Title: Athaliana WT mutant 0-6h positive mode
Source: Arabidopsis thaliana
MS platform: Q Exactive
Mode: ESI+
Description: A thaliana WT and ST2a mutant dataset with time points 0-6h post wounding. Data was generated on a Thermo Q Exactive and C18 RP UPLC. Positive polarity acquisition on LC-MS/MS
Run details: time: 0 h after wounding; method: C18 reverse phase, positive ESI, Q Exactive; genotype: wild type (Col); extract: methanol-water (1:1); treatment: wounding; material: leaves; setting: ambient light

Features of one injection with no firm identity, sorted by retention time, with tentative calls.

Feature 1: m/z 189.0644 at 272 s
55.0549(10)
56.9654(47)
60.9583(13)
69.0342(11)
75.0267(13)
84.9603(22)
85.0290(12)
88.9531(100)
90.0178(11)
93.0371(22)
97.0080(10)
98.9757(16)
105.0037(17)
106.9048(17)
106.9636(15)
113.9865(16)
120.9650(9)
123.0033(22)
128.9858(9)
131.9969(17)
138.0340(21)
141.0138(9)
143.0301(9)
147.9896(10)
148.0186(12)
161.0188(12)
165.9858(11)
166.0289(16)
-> Low-mass fragments fit 85.0290 C4H5O2+, 69.0342 C4H5O+, 55.0549 C4H7+. No confident formula. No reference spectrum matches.

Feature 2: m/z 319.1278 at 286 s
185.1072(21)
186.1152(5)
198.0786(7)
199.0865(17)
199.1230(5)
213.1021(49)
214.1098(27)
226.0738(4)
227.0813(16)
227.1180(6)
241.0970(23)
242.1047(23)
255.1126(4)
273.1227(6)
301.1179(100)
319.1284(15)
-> Reads as metal adduct ion.

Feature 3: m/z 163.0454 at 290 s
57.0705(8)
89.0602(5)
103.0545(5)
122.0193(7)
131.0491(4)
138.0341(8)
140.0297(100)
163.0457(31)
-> Low-mass fragments fit 103.0545 C8H7+. No confident formula. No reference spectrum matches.

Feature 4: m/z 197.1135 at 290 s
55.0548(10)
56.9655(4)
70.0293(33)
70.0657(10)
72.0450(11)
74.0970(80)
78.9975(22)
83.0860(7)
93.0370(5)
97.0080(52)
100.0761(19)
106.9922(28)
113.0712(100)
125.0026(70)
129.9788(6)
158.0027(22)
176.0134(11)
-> Low-mass fragments fit 83.0860 C6H11+, 55.0548 C4H7+. No confident formula. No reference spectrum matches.

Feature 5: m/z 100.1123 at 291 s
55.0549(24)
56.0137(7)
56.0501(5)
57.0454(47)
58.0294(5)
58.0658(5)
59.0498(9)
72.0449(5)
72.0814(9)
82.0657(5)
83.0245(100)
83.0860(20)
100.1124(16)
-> Ion formula probably C6H14N+.

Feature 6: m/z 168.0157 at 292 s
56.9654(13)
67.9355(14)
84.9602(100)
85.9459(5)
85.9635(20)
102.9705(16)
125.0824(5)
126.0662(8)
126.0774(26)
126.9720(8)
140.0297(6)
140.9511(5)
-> Reads as inorganic or metal-containing ion.

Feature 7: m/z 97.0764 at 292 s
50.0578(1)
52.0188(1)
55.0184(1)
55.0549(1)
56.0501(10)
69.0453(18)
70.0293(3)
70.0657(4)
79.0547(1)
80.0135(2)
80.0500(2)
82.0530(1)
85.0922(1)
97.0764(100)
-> Mass differences fit HCN to 70.0657, C2H4 to 69.0453. Low-mass fragments fit 80.0500 C5H6N+, 70.0657 C4H8N+, 69.0453 C3H5N2+, 56.0501 C3H6N+, 55.0549 C4H7+, 52.0188 C3H2N+. Possible markers: 70.0657 (proline immonium). No confident formula. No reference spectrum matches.

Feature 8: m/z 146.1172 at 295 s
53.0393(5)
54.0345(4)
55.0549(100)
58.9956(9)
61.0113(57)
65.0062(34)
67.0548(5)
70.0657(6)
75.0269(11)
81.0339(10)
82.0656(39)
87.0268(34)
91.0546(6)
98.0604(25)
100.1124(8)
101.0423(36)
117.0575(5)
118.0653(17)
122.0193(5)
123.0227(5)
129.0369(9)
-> The ion is C7H16NO2+.

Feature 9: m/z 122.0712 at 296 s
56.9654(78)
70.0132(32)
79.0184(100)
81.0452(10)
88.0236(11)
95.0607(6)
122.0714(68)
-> Ion formula probably C6H8N3+. Possibly formed in the source. Some main peaks are unassigned, so the spectrum may be mixed.

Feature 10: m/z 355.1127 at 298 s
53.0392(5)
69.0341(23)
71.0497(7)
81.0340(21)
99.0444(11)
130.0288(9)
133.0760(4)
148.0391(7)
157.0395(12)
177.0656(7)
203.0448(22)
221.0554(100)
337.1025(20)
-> Ion formula probably C15H19N2O8+.
Peak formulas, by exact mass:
- 221.0554 C10H9N2O4+
- 203.0448 C10H7N2O3+
- 177.0656 C9H9N2O2+
- 157.0395 C9H5N2O+
- 148.0391 C8H6NO2+
- 133.0760 C8H9N2+
- 99.0444 C5H7O2+
- 81.0340 C5H5O+
- 71.0497 C4H7O+
- 69.0341 C4H5O+
- 53.0392 C4H5+

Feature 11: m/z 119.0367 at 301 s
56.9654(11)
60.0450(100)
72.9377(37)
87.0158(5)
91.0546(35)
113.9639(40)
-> No confident formula. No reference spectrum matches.

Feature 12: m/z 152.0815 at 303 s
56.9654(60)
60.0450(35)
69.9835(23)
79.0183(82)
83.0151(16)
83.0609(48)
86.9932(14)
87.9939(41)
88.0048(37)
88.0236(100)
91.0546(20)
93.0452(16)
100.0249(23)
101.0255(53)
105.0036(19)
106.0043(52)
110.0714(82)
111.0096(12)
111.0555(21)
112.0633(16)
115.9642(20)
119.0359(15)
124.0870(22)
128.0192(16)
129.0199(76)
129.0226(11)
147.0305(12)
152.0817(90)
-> Ion formula probably C7H10N3O+.

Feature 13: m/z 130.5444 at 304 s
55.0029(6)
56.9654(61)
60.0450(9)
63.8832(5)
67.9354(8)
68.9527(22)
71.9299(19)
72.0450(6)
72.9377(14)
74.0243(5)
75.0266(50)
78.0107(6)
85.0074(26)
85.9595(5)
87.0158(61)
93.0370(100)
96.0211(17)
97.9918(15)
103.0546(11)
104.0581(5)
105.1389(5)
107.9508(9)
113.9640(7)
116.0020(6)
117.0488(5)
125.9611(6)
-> No confident formula. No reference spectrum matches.

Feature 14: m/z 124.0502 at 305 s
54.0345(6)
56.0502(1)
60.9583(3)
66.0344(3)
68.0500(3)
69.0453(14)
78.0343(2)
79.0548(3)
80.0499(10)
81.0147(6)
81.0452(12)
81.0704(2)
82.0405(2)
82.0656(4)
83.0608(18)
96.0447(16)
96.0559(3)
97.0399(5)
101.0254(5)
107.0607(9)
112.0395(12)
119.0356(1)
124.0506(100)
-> Ion formula probably C5H6N3O+. The call may need more than this one scan.

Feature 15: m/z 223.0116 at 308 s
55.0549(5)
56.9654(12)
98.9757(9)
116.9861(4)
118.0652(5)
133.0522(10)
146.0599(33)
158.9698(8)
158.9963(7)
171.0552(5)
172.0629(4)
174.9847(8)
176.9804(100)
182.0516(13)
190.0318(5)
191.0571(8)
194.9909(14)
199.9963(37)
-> No confident formula. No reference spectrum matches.

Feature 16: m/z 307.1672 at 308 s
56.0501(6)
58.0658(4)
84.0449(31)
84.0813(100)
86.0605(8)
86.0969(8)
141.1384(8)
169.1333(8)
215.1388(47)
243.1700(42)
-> Low-mass fragments fit 141.1384 C8H17N2+, 86.0969 C5H12N+, 86.0605 C4H8NO+, 84.0813 C5H10N+, 84.0449 C4H6NO+, 56.0501 C3H6N+. Possible markers: 84.0813 (lysine or pipecolate immonium), 84.0449 (glutamate or glutamine fragment). Tentative formulas, best first: C13H27N2O4S+ 0.31. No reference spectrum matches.

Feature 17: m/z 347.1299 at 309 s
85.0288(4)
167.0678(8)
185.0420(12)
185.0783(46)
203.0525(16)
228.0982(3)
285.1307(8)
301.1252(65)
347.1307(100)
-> Likely formula C13H24O9 ([M+Na]+, ion C13H24NaO9+).
Structure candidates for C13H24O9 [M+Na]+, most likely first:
- O=C(O)C(O)CCCCCOC1OC(CO)C(O)C(O)C1O (in silico): 11%
- other: 89%
Peak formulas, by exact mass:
- 347.1307 C13H24NaO9+ (precursor)
- 285.1307 C12H22NaO6+ loss of CH2O3
- 203.0525 C6H12NaO6+
- 185.0783 C7H14NaO4+
- 185.0420 C6H10NaO5+
- 167.0678 C7H12NaO3+
- 85.0288 C4H5O2+

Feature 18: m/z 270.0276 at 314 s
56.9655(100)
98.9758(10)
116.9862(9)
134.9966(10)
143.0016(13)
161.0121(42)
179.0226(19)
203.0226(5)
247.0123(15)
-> Likely calcium adduct ion: CaC9H12NO6+.

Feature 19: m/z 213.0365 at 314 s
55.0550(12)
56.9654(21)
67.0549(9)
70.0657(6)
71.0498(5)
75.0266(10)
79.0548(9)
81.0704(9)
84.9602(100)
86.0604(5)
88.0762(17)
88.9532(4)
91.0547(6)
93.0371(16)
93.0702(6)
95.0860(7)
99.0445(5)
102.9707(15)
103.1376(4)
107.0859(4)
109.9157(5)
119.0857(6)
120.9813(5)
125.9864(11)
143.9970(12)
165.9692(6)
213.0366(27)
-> Ion formula probably C7H10NaO6+. Some main peaks are unassigned, so the spectrum may be mixed.
